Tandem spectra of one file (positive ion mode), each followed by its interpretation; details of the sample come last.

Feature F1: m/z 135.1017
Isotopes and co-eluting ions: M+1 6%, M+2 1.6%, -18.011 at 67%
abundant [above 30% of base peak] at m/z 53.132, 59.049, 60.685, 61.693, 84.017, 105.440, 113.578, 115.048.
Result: Likely formula C6H14O3 ([M+H]+, ion C6H15O3+). Much of the strong signal is not assigned to this ion. RT 8.0 min. CE 35.

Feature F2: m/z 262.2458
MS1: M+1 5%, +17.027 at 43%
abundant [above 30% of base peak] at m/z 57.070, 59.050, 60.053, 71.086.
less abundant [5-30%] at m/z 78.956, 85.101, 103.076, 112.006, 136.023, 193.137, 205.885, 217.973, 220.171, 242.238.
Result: Likely formula C15H32O3 ([M+H]+, ion C15H33O3+). Likely class: Organooxygen compounds. What was isolated is the M+1 isotope of that ion. Confidence 0.90. RT 7.9 min. CE 35.

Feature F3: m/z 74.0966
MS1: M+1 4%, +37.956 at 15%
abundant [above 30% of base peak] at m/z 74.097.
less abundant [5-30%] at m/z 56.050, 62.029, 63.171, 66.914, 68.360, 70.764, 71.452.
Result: Ion formula probably C4H12N+. RT 7.9 min. CE 35.

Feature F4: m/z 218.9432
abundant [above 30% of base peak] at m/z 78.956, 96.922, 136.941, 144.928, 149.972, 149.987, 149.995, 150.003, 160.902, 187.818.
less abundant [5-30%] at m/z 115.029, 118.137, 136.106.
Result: Reads as inorganic or metal-containing ion. Confidence 0.80. RT 7.8 min. CE 35.

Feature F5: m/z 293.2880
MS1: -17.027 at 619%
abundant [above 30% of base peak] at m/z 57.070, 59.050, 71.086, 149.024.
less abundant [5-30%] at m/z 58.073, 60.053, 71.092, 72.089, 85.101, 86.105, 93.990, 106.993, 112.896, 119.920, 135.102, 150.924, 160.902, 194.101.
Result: Likely formula C16H34O3 ([M+NH4]+, ion C16H38NO3+). What was isolated is the M+1 isotope of that ion. Confidence 0.89. RT 7.8 min. CE 35.

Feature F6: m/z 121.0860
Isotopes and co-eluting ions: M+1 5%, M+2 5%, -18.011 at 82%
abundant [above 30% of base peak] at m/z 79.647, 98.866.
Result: Ion formula probably C5H13O3+. A better scan would help confirm this. Much of the strong signal is not assigned to this ion. RT 7.8 min. CE 35.

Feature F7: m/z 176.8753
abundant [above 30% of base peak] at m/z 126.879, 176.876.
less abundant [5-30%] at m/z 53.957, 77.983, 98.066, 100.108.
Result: Reads as inorganic or metal-containing ion. Confidence 0.65. RT 7.8 min. CE 35.

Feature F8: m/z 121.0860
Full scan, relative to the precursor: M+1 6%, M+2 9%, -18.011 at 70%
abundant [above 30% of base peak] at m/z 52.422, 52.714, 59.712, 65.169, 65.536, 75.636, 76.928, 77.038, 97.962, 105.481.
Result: Ion formula probably C5H13O3+. Much of the strong signal is not assigned to this ion. RT 8.0 min. CE 35.

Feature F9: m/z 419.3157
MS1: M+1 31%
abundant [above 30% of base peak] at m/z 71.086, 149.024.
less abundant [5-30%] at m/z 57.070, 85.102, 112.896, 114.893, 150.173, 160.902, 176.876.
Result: Ranked ion formulas (unconfirmed): C26H43O4+ (score 0.80, explains 64%). Assuming C26H43O4+: main product ions: 149.024 C8H5O3+, 85.102 C6H13+, 71.086 C5H11+, 57.070 C4H9+. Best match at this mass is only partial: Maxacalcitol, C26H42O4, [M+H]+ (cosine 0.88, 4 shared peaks). RT 8.0 min. CE 35.

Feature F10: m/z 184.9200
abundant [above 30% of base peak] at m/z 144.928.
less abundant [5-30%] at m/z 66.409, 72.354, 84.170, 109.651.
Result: Reads as inorganic or metal-containing ion. A better scan would help confirm this. Confidence 0.78. RT 7.8 min. CE 35.

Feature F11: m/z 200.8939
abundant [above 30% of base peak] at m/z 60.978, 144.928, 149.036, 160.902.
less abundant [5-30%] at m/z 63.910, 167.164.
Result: Ion formula probably C5Cl2NaOS+. A better scan would help confirm this. Much of the strong signal is not assigned to this ion. RT 7.8 min. CE 35.

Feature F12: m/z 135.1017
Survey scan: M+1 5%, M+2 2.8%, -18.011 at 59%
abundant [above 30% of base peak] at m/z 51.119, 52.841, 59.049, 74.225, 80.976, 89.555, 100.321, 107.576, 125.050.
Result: Likely formula C6H14O3 ([M+H]+, ion C6H15O3+). Much of the strong signal is not assigned to this ion. RT 7.9 min. CE 35.

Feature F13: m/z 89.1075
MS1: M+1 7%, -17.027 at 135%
abundant [above 30% of base peak] at m/z 72.081 [C4H10N+ (NH3 lost)].
Result: Likely formula C4H12N2 ([M+H]+, ion C4H13N2+). Likely class: Organonitrogen compounds. A better scan would help confirm this. Confidence 0.82. RT 7.8 min. CE 35.
Ranked candidates for C4H12N2 [M+H]+: Putrescine, NCCCCN 30%; 1,1-Dimethylethylenediamine, CN(C)CCN 5%; N-Ethylethylenediamine, CCNCCN 4%; none of these 61%

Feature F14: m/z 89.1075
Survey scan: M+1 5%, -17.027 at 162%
abundant [above 30% of base peak] at m/z 72.081 [C4H10N+ (NH3 lost)].
Result: [M+H]+ of C4H12N2, probably Putrescine, NCCCCN. Likely class: Organonitrogen compounds. A better scan would help confirm this. Confidence 0.89. RT 7.9 min. CE 35.
Ranked candidates for C4H12N2 [M+H]+: Putrescine, NCCCCN 89%; none of these 11%

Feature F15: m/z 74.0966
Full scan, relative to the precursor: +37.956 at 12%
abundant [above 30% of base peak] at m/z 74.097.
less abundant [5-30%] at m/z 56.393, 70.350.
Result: Ion formula probably C4H12N+. A better scan would help confirm this. RT 8.0 min. CE 35.

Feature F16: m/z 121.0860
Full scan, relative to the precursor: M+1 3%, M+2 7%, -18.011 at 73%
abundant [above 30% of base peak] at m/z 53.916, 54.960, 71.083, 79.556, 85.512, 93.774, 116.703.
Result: Ion formula probably C5H13O3+. Much of the strong signal is not assigned to this ion. RT 7.9 min. CE 35.

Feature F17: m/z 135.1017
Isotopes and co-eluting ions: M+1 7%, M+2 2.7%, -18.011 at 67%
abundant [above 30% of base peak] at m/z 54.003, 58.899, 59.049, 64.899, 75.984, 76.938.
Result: Likely formula C6H14O3 ([M+H]+, ion C6H15O3+). Much of the strong signal is not assigned to this ion. RT 7.8 min. CE 35.

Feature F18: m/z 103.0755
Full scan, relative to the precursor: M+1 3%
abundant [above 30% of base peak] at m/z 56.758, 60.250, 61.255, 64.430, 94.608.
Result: Composition C5H11O2+; not identified further. A better scan would help confirm this. Much of the strong signal is not assigned to this ion. RT 7.9 min. CE 35.

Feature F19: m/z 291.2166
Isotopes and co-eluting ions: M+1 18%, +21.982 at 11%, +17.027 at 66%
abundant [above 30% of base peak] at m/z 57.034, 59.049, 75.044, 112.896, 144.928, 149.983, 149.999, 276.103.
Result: Ion formula probably C15H31O5+. A better scan would help confirm this. Much of the strong signal is not assigned to this ion. RT 7.9 min. CE 35.

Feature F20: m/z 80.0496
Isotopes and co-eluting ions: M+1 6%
abundant [above 30% of base peak] at m/z 80.050 [C5H6N+ (precursor)].
less abundant [5-30%] at m/z 53.039 [C4H5+ (HCN lost)].
low abundance [below 5%] at m/z 54.395, 55.790, 58.566, 61.395, 71.281.
Result: Composition C5H6N+; not identified further. A better scan would help confirm this. Confidence 0.97. RT 7.9 min. CE 35.

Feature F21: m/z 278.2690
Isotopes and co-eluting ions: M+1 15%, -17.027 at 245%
abundant [above 30% of base peak] at m/z 57.070 [C4H9+], 59.050 [C3H7O+], 71.086 [C5H11+], 103.076 [C5H11O2+].
less abundant [5-30%] at m/z 85.102 [C6H13+], 121.086 [C5H13O3+], 149.024.
low abundance [below 5%] at m/z 101.122, 160.902, 201.047, 219.046, 219.058, 242.001.
Result: Tentatively 1-[2-(2-methoxyethoxy)ethoxy]decane, CCCCCCCCCCOCCOCCOC or a related isomer (C15H32O3, [M+NH4]+). Likely class: Organooxygen compounds. Confidence 0.52. RT 7.8 min. CE 35.
Ranked candidates for C15H32O3 [M+NH4]+: 1-[2-(2-methoxyethoxy)ethoxy]decane, CCCCCCCCCCOCCOCCOC 52%; 2-(1-decoxypropan-2-yloxy)ethanol, CCCCCCCCCCOCC(C)OCCO 4%; none of these 44%

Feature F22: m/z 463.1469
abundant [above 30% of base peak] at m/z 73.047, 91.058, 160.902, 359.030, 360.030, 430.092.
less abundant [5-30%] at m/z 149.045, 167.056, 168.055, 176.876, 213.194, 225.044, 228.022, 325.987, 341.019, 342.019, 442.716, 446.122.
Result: Reads as siloxane background ion. Confidence 0.95. RT 7.8 min. CE 35.

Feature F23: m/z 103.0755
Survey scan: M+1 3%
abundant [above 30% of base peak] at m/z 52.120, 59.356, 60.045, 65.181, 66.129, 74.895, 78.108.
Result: Composition C5H11O2+; not identified further. May be an in-source fragment. Much of the strong signal is not assigned to this ion. RT 7.8 min. CE 35.

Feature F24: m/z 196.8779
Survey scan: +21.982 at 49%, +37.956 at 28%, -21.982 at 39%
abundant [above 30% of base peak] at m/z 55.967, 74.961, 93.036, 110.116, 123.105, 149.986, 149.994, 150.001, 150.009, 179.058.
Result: Reads as inorganic or metal-containing ion. A better scan would help confirm this. Confidence 0.78. RT 8.0 min. CE 35.

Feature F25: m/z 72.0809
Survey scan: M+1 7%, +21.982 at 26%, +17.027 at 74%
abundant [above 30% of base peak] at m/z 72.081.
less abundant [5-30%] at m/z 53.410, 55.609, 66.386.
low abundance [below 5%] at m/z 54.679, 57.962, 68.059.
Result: Composition C4H10N+; not identified further. A better scan would help confirm this. RT 7.8 min. CE 35.

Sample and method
Organism or sample type: Vibrio cholerae
Acquired on: Thermo Fusion Orbitrap
Strain: N16961 background
Method: hilic pos
Material: bacterial cells
This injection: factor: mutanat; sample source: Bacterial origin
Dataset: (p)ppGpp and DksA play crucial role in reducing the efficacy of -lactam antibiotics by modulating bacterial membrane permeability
